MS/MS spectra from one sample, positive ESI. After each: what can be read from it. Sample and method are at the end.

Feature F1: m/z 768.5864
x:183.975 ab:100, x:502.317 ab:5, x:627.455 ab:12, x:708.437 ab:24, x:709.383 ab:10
Tentative composition C44H83NO7P+. This scan alone may not settle the call. Some main peaks are unassigned, so the spectrum may be mixed. Eluted at 1194 s.

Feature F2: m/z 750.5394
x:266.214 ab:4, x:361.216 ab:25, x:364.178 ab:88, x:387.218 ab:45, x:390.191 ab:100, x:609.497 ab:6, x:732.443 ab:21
Tentative composition C43H77NO7P+. This scan alone may not settle the call. (p = 0.68). Eluted at 1197 s.
Assigned peaks: 361.216 C25H29O2+; 364.178 C20H29O4P+•; 387.218 C26H29NO2+•; 609.497 C37H70O4P+ (C6H7NO3 lost)

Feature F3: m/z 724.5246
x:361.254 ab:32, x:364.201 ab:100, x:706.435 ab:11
Tentative composition C41H75NO7P+. This scan alone may not settle the call. (p = 0.89). Eluted at 1187 s.
Assigned peaks: 364.201 C20H31NO3P+

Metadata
Organism: Homo sapiens
MS platform: LTQ Velos ETD
Material: blood plasma
Clinical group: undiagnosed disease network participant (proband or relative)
Method: LC-MS/MS lipidomics positive mode
Dataset: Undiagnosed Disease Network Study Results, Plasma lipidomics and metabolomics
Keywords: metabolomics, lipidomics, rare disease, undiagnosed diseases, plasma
